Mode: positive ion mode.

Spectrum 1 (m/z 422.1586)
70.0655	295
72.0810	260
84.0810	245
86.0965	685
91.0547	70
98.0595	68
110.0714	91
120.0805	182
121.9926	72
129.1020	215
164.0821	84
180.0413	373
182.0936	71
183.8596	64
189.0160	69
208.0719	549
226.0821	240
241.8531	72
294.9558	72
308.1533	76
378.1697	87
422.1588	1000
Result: Neutral losses: CO2 to 378.1697. Fragments with one fitting formula: 129.1020 C6H13N2O+, 120.0805 C8H10N+, 110.0714 C5H8N3+, 91.0547 C7H7+, 86.0965 C5H12N+, 84.0810 C5H10N+, 72.0810 C4H10N+, 70.0655 C4H8N+. Commonly read as 120.0805 (phenylalanine immonium), 86.0965 (leucine or isoleucine immonium), 84.0810 (lysine or pipecolate immonium), though other structures fit. Candidate ion formulas, none certain: C16H28N3O8S+, score 0.32. Elutes at 167 s.

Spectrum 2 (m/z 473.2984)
70.0655	353 <C4H8N+>
72.0810	541 <C4H10N+>
84.0808	182 <C5H10N+>
86.0965	1000 <C5H12N+>
102.0550	137 <C4H8NO2+>
116.0705	69 <C5H10NO2+>
120.0807	135 <C8H10N+>
125.0710	82 <C6H9N2O+>
129.1020	84 <C6H13N2O+>
132.1019	121 <C6H14NO2+>
169.0605	87 <C7H9N2O3+>
185.1653	94 <C10H21N2O+>
197.1283	106 <C10H17N2O2+>
201.1237	135 <C9H17N2O3+>
215.1393	273 <C10H19N2O3+>
229.1190	244 <C10H17N2O4+>
229.1548	88 <C11H21N2O3+>
231.1709	173 <C11H23N2O3+>
243.1336	228 <C11H19N2O4+>
245.1864	74 <C12H25N2O3+>
273.1467	198
348.1560	299
Result: C22H41N4O7+; most likely C22H40N4O7 as [M+H]+. No structure assigned. Estimated probability 0.70. Elutes at 170 s.

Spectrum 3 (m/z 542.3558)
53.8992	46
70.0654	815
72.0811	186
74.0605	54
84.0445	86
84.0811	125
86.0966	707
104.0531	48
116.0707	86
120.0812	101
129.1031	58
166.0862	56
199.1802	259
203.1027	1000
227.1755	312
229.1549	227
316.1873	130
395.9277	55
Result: Fragments with one fitting formula: 120.0812 C8H10N+, 116.0707 C5H10NO2+, 86.0966 C5H12N+, 84.0811 C5H10N+, 84.0445 C4H6NO+, 74.0605 C3H8NO+, 72.0811 C4H10N+, 70.0654 C4H8N+. Commonly read as 86.0966 (leucine or isoleucine immonium), 70.0654 (proline immonium), though other structures fit. Elutes at 171 s.

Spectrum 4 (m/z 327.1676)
70.0654	85 <C4H8N+>
72.0811	51 <C4H10N+>
81.0334	36
83.0852	31
84.0811	52 <C5H10N+>
86.0966	102 <C5H12N+>
106.0245	26
120.0807	43 <C8H10N+>
126.0915	39
148.0731	297 <C7H11NNaO+>
184.0727	30
202.0838	1000 <C10H13NNaO2+>
276.1179	29
310.0788	53
327.1713	191 <precursor>
Result: Tentative composition C17H24N2NaO3+. Estimated probability 0.69. Elutes at 178 s.

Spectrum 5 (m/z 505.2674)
70.0655	1000 <C4H8N+>
72.0811	106 <C4H10N+>
84.0445	61 <C4H6NO+>
84.0810	130 <C5H10N+>
86.0965	409 <C5H12N+>
111.1310	54
120.0809	492 <C8H10N+>
129.1023	167 <C6H13N2O+>
136.0752	145 <C8H10NO+>
208.0968	241 <C11H14NO3+>
229.1547	608 <C11H21N2O3+>
233.1292	85 <C13H17N2O2+>
249.1225	60 <C13H17N2O3+>
263.1395	500 <C14H19N2O3+>
313.0530	60
331.7197	67
380.1475	75
Result: C25H37N4O7+; most likely C25H36N4O7 as [M+H]+. No structure assigned. Estimated probability 0.77. Elutes at 178 s.

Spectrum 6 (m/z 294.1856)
58.0656	328 <C3H8N+ dimethyliminium>
72.0809	20
84.0809	182 <C5H10N+>
86.0968	35
91.0540	22
108.0808	24
120.0809	39
121.0843	20
168.1019	71
169.1055	96
191.0854	127 <C15H11+>
193.1007	25
203.0850	35
205.1015	84 <C16H13+ (loss of C4H11NO)>
215.0858	32
216.0936	231 <C17H12+•>
231.0955	40
231.1170	352 <C18H15+ (loss of C2H9NO)>
235.7413	26
252.0742	47
276.1748	1000 <C20H22N+ (loss of H2O)>
294.1857	304 <precursor>
Result: Likely E-10-Hydroxyamitriptyline, CN(C)CCC=C1c2ccccc2CC(O)c2ccccc21 (C20H23NO, [M+H]+). Likely class: Dibenzocycloheptenes. Estimated probability 0.71. Elutes at 180 s.
Structure candidates for C20H23NO [M+H]+, most likely first: E-10-Hydroxyamitriptyline, CN(C)CCC=C1c2ccccc2CC(O)c2ccccc21, p=0.71; CN(C)CCCC1(O)c2ccccc2C=Cc2ccccc21, p=0.05; something else, p=0.24

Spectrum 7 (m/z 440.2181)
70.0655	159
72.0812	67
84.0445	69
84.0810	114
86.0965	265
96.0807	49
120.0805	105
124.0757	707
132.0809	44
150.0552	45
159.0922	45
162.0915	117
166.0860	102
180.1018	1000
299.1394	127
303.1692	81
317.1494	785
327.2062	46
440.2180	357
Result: Candidate ion formulas, none certain: C24H30N3O5+, score 0.77. Top candidate: [M+H]+ of C24H29N3O5. If C24H30N3O5+: peaks explained: 327.2062 C20H27N2O2+, 317.1494 C17H21N2O4+, 299.1394 C17H19N2O3+, 180.1018 C10H14NO2+, 166.0860 C9H12NO2+, 162.0915 C10H12NO+, 159.0922 C10H11N2+, 150.0552 C8H8NO2+, 132.0809 C9H10N+, 124.0757 C7H10NO+, 120.0805 C8H10N+, 96.0807 C6H10N+, 86.0965 C5H12N+, 84.0810 C5H10N+, 84.0445 C4H6NO+, 72.0812 C4H10N+, 70.0655 C4H8N+. Elutes at 180 s.

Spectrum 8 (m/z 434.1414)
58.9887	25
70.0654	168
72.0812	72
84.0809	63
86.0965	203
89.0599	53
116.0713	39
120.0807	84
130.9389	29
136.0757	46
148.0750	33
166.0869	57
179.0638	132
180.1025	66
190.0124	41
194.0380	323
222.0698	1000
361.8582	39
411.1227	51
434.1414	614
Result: Fragments with one fitting formula: 166.0869 C9H12NO2+, 120.0807 C8H10N+, 89.0599 C4H9O2+, 86.0965 C5H12N+, 84.0809 C5H10N+, 72.0812 C4H10N+, 70.0654 C4H8N+. Commonly read as 86.0965 (leucine or isoleucine immonium), 70.0654 (proline immonium), though other structures fit. Candidate ion formulas, none certain: C17H28N3O6S2+, score 0.19. Elutes at 181 s.

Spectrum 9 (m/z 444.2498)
55.0546	68 <C4H7+>
70.0655	181 <C4H8N+>
72.0813	92 <C4H10N+>
83.0857	85 <C6H11+>
84.0810	132 <C5H10N+>
86.0966	302 <C5H12N+>
120.0812	114 <C8H10N+>
126.0912	120 <C7H12NO+>
132.1025	59 <C6H14NO2+>
136.0755	70 <C8H10NO+>
152.0707	205 <C8H10NO2+>
154.0862	93 <C8H12NO2+>
166.0863	117 <C9H12NO2+>
168.1024	108 <C9H14NO2+>
228.1254	52
229.1334	79 <C14H17N2O+>
283.1435	88 <C17H19N2O2+>
301.1550	1000 <C17H21N2O3+>
319.1287	75 <C16H19N2O5+>
426.2372	81
444.2515	562 <precursor>
Result: Tentative composition C24H34N3O5+. Estimated probability 0.82. Elutes at 183 s.

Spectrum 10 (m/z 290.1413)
74.0061	17
81.0700	20
84.0808	24
86.0062	69 <C3H4NS+>
86.0964	15
107.0855	27
109.1010	55 <C8H13+>
122.0271	17
126.1276	35 <C8H16N+>
132.0113	289 <C4H6NO2S+>
133.1009	37 <C10H13+>
141.0730	34 <C8H13S+>
143.8272	14
178.8067	14
184.1153	350 <C10H18NS+>
187.0786	145 <C9H15O2S+>
192.0335	18
226.1260	272 <C12H20NOS+ (loss of CH2O2 + H2O)>
230.1209	860 <C11H20NO2S+ (loss of C2H4O2)>
244.1365	550 <C12H22NO2S+ (loss of CH2O2)>
272.1289	37
290.1419	1000 <precursor>
Result: C13H24NO4S+; most likely C13H23NO4S as [M+H]+. No structure assigned. Likely class: Carboxylic acids and derivatives. Estimated probability 0.71. Elutes at 188 s.

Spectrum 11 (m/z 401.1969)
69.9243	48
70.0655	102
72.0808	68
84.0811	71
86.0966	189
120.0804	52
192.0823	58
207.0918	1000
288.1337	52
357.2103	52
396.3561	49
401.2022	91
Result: Fragments with one fitting formula: 120.0804 C8H10N+, 86.0966 C5H12N+, 84.0811 C5H10N+, 72.0808 C4H10N+, 70.0655 C4H8N+. Commonly read as 86.0966 (leucine or isoleucine immonium), though other structures fit. Elutes at 188 s.

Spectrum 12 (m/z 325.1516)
69.9743	19
84.0810	27
86.0964	21
88.0891	17
130.0860	22
146.0577	145 <C7H9NNaO+>
184.0737	48 <C10H11NNaO+>
197.7735	20
202.0838	1000 <C10H13NNaO2+>
245.7890	18
281.1627	81 <C16H22N2NaO+ (loss of CO2)>
314.0223	18
325.1527	261 <precursor>
Result: C17H22N2NaO3+; most likely C17H22N2O3 as [M+Na]+. No structure assigned. Estimated probability 0.72. Elutes at 191 s.

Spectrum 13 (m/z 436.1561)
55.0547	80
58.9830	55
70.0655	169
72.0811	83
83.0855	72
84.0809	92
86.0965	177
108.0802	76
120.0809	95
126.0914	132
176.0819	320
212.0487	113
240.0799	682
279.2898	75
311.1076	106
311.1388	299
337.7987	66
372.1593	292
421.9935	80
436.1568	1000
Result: Fragments with one fitting formula: 126.0914 C7H12NO+, 120.0809 C8H10N+, 86.0965 C5H12N+, 84.0809 C5H10N+, 83.0855 C6H11+, 72.0811 C4H10N+, 70.0655 C4H8N+, 55.0547 C4H7+. Commonly read as 86.0965 (leucine or isoleucine immonium), 70.0655 (proline immonium), though other structures fit. Elutes at 193 s.

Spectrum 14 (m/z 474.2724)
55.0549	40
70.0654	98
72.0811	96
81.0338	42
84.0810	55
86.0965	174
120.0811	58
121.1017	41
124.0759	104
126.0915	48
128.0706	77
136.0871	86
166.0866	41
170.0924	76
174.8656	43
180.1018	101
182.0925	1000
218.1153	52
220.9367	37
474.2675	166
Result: Fragments with one fitting formula: 170.0924 C7H12N3O2+, 136.0871 C7H10N3+, 128.0706 C6H10NO2+, 124.0759 C7H10NO+, 120.0811 C8H10N+, 86.0965 C5H12N+, 84.0810 C5H10N+, 72.0811 C4H10N+, 70.0654 C4H8N+. Commonly read as 86.0965 (leucine or isoleucine immonium), though other structures fit. Candidate ion formulas, none certain: C27H37N3NaO3+, score 0.11. Elutes at 193 s.

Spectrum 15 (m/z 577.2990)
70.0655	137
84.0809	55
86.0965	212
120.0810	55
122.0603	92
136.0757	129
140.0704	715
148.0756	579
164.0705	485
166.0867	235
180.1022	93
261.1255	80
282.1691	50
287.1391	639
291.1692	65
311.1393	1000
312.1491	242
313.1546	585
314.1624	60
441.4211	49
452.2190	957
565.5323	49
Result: Fragments with one fitting formula: 166.0867 C9H12NO2+, 140.0704 C7H10NO2+, 136.0757 C8H10NO+, 122.0603 C7H8NO+, 120.0810 C8H10N+, 86.0965 C5H12N+, 84.0809 C5H10N+, 70.0655 C4H8N+. Commonly read as 86.0965 (leucine or isoleucine immonium), though other structures fit. Elutes at 196 s.

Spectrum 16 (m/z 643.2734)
70.0653	94 <C4H8N+>
72.0811	126 <C4H10N+>
84.0809	83 <C5H10N+>
86.0965	222 <C5H12N+>
147.0649	98
166.8461	55
180.1017	150 <C10H14NO2+>
188.0686	68 <C9H11NNaO2+>
291.1490	66 <C19H19N2O+>
302.3264	67
313.1530	356 <C16H22N2NaO3+>
317.1288	88 <C20H17N2O2+>
333.0615	200
335.1374	1000 <C18H20N2NaO3+>
336.1443	76 <C17H22NO6+>
384.0536	66
474.2018	90 <C27H28N3O5+>
494.5204	72
599.2818	453
Result: C33H40N4NaO8+; most likely C33H40N4O8 as [M+Na]+. No structure assigned. Estimated probability 0.74. Elutes at 196 s.

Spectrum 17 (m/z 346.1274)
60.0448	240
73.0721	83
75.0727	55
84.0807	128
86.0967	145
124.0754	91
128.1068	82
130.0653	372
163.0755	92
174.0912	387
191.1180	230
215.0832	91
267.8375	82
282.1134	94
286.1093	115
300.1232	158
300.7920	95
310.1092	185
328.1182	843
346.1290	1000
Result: Neutral losses: H2O to 328.1182, CH2O2 to 300.1232. Candidate ion formulas, none certain: C18H20NO6+, score 0.84. Top candidate: [M+H]+ of C18H19NO6. If C18H20NO6+: main product ions: 328.1182 C18H18NO5+, 300.1232 C17H18NO4+, 282.1134 C17H16NO3+, 174.0912 C11H12NO+, 163.0755 C10H11O2+, 130.0653 C9H8N+, 128.1068 C7H14NO+, 124.0754 C7H10NO+, 86.0967 C5H12N+, 84.0807 C5H10N+, 60.0448 C2H6NO+. Elutes at 198 s.

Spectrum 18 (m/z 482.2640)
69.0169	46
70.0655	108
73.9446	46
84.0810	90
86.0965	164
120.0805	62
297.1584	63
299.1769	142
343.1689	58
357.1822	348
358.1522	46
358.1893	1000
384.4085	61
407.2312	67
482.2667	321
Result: Fragments with one fitting formula: 120.0805 C8H10N+, 86.0965 C5H12N+, 84.0810 C5H10N+, 70.0655 C4H8N+. Commonly read as 86.0965 (leucine or isoleucine immonium), though other structures fit. Candidate ion formulas, none certain: C23H42NNaO6P+, score 0.10. Elutes at 198 s.

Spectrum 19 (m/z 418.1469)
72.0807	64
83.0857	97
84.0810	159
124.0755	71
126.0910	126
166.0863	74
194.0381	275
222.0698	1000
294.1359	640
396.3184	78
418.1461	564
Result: Fragments with one fitting formula: 126.0910 C7H12NO+, 124.0755 C7H10NO+, 84.0810 C5H10N+, 83.0857 C6H11+, 72.0807 C4H10N+. Commonly read as 84.0810 (lysine or pipecolate immonium), though other structures fit. Elutes at 209 s.

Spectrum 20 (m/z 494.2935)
396.3263	282 <C27H42NO+ (loss of H2O4S)>
414.3369	1000 <C27H44NO2+ (loss of SO3)>
494.2939	179 <precursor>
Result: Tentative composition C27H44NO5S+. Estimated probability 0.82. Elutes at 209 s.

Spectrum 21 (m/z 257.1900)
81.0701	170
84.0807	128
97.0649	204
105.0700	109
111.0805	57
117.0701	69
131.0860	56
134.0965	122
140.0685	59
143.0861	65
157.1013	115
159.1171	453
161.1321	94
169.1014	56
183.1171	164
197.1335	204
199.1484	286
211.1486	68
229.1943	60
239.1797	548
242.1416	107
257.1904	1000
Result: Neutral losses: H2O to 239.1797, CO to 229.1943, C2H6O to 211.1486. Fragments with one fitting formula: 169.1014 C13H13+, 161.1321 C12H17+, 159.1171 C12H15+, 157.1013 C12H13+, 143.0861 C11H11+, 131.0860 C10H11+, 117.0701 C9H9+, 111.0805 C7H11O+, 105.0700 C8H9+, 97.0649 C6H9O+, 81.0701 C6H9+. Elutes at 212 s.

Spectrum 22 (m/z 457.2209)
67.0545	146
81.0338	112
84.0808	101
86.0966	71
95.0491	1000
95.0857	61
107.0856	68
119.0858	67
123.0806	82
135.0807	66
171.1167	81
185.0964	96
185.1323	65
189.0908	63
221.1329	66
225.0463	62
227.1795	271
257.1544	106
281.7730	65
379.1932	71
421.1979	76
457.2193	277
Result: Fragments with one fitting formula: 171.1167 C13H15+, 135.0807 C9H11O+, 123.0806 C8H11O+, 119.0858 C9H11+, 107.0856 C8H11+, 95.0857 C7H11+, 95.0491 C6H7O+, 86.0966 C5H12N+, 84.0808 C5H10N+, 81.0338 C5H5O+, 67.0545 C5H7+. Elutes at 219 s.

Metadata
Source: Homo sapiens
MS platform: Q Exactive
Treatment: Rox diet
Time: day 0 of diet
Material: feces
Clinical group: rheumatoid arthritis
Project: Pilot Data - Human Rheumatoid arthritis
